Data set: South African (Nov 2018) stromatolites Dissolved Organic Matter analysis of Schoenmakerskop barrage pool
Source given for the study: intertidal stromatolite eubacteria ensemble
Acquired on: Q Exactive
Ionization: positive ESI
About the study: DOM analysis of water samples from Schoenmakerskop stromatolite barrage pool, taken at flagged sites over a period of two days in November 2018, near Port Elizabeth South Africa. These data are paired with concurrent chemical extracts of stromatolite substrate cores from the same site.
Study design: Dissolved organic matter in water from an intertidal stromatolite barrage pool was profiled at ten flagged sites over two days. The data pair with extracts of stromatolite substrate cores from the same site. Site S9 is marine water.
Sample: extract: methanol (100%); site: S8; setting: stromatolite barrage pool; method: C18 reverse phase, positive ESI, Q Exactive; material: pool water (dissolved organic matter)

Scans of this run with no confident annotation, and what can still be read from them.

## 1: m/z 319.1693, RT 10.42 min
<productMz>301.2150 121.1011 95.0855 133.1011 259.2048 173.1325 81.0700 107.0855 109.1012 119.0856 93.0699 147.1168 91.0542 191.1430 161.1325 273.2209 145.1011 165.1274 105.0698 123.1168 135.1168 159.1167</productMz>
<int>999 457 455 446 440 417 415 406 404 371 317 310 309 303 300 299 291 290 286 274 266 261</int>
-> Small ions: 173.1325 C13H17+, 165.1274 C11H17O+, 161.1325 C12H17+, 159.1167 C12H15+, 147.1168 C11H15+, 145.1011 C11H13+, 135.1168 C10H15+, 123.1168 C9H15+, 119.0856 C9H11+, 109.1012 C8H13+, 107.0855 C8H11+, 105.0698 C8H9+, 95.0855 C7H11+, 93.0699 C7H9+, 91.0542 C7H7+, 81.0700 C6H9+. Possible markers: 91.0542 (benzyl or tropylium).

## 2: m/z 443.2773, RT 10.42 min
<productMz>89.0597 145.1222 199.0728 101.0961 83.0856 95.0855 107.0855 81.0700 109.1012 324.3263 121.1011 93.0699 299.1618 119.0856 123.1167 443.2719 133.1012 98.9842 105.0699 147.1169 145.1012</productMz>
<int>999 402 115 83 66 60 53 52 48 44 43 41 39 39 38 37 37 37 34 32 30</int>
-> Tentative composition C20H44O8P+. Estimated probability 0.53.
Peaks:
- 443.2719 C20H44O8P+ precursor
- 199.0728 C6H16O5P+
- 145.1222 C8H17O2+
- 109.1012 C8H13+
- 107.0855 C8H11+
- 101.0961 C6H13O+
- 95.0855 C7H11+
- 93.0699 C7H9+
- 89.0597 C4H9O2+
- 83.0856 C6H11+
- 81.0700 C6H9+

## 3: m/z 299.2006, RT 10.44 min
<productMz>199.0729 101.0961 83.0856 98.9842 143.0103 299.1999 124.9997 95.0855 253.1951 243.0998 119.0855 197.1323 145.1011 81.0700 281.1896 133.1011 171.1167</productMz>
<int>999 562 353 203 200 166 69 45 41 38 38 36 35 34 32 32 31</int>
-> Ion formula C20H27O2+; adduct and structure open.

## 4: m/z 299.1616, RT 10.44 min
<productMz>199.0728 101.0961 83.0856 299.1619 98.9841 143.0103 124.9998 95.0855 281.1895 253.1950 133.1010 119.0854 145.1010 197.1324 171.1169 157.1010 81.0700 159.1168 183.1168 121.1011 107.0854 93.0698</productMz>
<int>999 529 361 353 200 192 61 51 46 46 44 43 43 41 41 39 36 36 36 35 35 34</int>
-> Likely Bis(2-butoxyethyl) hydrogen phosphate, CCCCOCCOP(=O)(O)OCCOCCCC or a close isomer (C12H27O6P, [M+H]+). Estimated probability 0.83.
Structure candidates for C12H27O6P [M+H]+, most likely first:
- Bis(2-butoxyethyl) hydrogen phosphate, CCCCOCCOP(=O)(O)OCCOCCCC, p=31%
- other, p=69%
Peaks:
- 299.1619 C12H28O6P+ precursor
- 199.0728 C6H16O5P+ loss of C6H12O
- 145.1010 C11H13+ loss of CH15O6P
- 143.0103 C2H8O5P+ loss of C10H20O
- 124.9998 C2H6O4P+ loss of C10H22O2
- 119.0854 C9H11+ loss of C3H17O6P
- 101.0961 C6H13O+ loss of C6H15O5P
- 98.9841 H4O4P+
- 95.0855 C7H11+
- 83.0856 C6H11+

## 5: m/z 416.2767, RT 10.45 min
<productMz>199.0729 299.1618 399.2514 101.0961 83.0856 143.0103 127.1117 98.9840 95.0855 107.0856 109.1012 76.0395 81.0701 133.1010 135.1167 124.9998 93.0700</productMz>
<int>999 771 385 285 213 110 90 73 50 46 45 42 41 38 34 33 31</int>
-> Likely Tri(butoxyethyl)phosphate, CCCCOCCOP(=O)(OCCOCCCC)OCCOCCCC or a close isomer (C18H39O7P, [M+NH4]+). Estimated probability 0.90.
Structure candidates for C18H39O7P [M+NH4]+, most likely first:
- Tri(butoxyethyl)phosphate, CCCCOCCOP(=O)(OCCOCCCC)OCCOCCCC, p=41%
- tris[2-(2-methylpropoxy)ethyl] phosphate, CC(C)COCCOP(=O)(OCCOCC(C)C)OCCOCC(C)C, p=5%
- other, p=54%
Peaks:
- 399.2514 C18H40O7P+ loss of NH3
- 299.1618 C12H28O6P+ loss of C6H15NO
- 199.0729 C6H16O5P+
- 143.0103 C2H8O5P+
- 127.1117 C8H15O+
- 109.1012 C8H13+
- 107.0856 C8H11+
- 101.0961 C6H13O+
- 98.9840 H4O4P+
- 95.0855 C7H11+
- 83.0856 C6H11+
- 81.0701 C6H9+

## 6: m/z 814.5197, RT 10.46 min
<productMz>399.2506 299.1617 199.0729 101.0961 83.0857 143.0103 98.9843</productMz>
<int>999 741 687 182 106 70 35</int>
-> Likely Tri(butoxyethyl)phosphate, CCCCOCCOP(=O)(OCCOCCCC)OCCOCCCC (C18H39O7P, [2M+NH4]+). Class: Organic phosphoric acids and derivatives. Another ion of the same compound would help confirm this. Estimated probability 0.84.
Peaks:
- 399.2506 C18H40O7P+
- 299.1617 C12H28O6P+ (piece *OP(=O)(OCCOCCCC)OCCOCCCC)
- 199.0729 C6H16O5P+
- 143.0103 C2H8O5P+
- 101.0961 C6H13O+ (piece *CCOCCCC)
- 83.0857 C6H11+

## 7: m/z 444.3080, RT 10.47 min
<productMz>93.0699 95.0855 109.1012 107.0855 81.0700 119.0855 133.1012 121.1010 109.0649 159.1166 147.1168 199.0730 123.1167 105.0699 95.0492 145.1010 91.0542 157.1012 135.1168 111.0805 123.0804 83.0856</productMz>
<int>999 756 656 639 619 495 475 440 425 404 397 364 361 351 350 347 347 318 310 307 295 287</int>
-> Tentative composition C20H47NO7P+. A better scan would help confirm this. Estimated probability 0.78.
Peaks:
- 199.0730 C6H16O5P+
- 159.1166 C12H15+
- 157.1012 C12H13+
- 147.1168 C11H15+
- 145.1010 C11H13+
- 135.1168 C10H15+
- 123.1167 C9H15+
- 123.0804 C8H11O+
- 119.0855 C9H11+
- 111.0805 C7H11O+
- 109.1012 C8H13+
- 109.0649 C7H9O+
- 107.0855 C8H11+
- 105.0699 C8H9+
- 95.0855 C7H11+
- 95.0492 C6H7O+
- 93.0699 C7H9+
- 91.0542 C7H7+
- 83.0856 C6H11+
- 81.0700 C6H9+

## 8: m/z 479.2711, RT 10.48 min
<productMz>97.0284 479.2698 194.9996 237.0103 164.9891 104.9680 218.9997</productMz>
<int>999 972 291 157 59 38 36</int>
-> Candidate ion formulas, none certain: C20H39N4O9+ (82% of fragment height). Small ions: 97.0284 C5H5O2+.
